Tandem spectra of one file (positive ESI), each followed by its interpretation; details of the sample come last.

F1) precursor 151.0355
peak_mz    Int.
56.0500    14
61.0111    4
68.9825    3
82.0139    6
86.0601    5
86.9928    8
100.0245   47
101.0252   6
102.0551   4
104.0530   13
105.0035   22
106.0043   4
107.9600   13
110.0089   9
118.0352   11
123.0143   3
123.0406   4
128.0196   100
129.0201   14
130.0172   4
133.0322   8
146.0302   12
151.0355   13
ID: Probably not a sample metabolite as such: magnesium adduct ion, MgC5H7N2O2+. This scan alone may not settle the call. (p = 0.77). RT = 48 s

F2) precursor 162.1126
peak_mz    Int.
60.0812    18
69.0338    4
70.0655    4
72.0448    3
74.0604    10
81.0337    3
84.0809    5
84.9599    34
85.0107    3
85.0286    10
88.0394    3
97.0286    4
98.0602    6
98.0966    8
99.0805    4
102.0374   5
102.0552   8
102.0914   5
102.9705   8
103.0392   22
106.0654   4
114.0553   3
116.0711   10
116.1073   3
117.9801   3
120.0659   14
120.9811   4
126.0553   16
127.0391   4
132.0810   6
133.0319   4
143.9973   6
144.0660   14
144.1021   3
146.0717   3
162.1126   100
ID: Ion formula C7H16NO3+; adduct and structure open. (p = 0.98). RT = 51 s.
Peak formulas, by exact mass: 60.0812: C3H10N+; 69.0338: C4H5O+; 70.0655: C4H8N+; 72.0448: C3H6NO+; 74.0604: C3H8NO+; 81.0337: C5H5O+; 84.0809: C5H10N+; 85.0286: C4H5O2+; 88.0394: C3H6NO2+; 98.0602: C5H8NO+; 98.0966: C6H12N+; 99.0805: C6H11O+; 102.0552: C4H8NO2+; 102.0914: C5H12NO+; 103.0392: C4H7O3+; 114.0553: C5H8NO2+; 116.0711: C5H10NO2+; 116.1073: C6H14NO+; 120.0659: C4H10NO3+; 144.1021: C7H14NO2+; 162.1126: C7H16NO3+ precursor

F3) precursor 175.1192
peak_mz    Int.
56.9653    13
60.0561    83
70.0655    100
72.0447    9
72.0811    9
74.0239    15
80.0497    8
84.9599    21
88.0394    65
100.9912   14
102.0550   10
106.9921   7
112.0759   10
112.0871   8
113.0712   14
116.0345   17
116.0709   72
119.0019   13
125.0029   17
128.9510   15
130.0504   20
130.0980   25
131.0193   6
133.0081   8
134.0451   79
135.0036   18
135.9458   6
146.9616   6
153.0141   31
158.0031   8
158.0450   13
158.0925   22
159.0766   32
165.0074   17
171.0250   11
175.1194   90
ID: Tentatively Arginine, NC(N)=NCCCC(N)C(=O)O (C6H14N4O2, [M+H]+). This scan alone may not settle the call. (p = 0.55). RT = 51 s.
Peak formulas, by exact mass: 70.0655: C4H8N+; 72.0447: C3H6NO+; 72.0811: C4H10N+; 74.0239: C2H4NO2+; 80.0497: C5H6N+; 88.0394: C3H6NO2+; 102.0550: C4H8NO2+; 112.0871: C5H10N3+; 113.0712: C5H9N2O+; 116.0709: C5H10NO2+; 130.0980: C5H12N3O+; 158.0925: C6H12N3O2+; 175.1194: C6H15N4O2+ precursor
Structure candidates for C6H14N4O2 [M+H]+, most likely first: 0.55 Arginine, NC(N)=NCCCC(N)C(=O)O; 0.45 something else

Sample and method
Sample origin: Rattus norvegicus
Mass spectrometer: Q Exactive
This injection: sex: female
Project: Nicotine Feeding Response Metabolomics
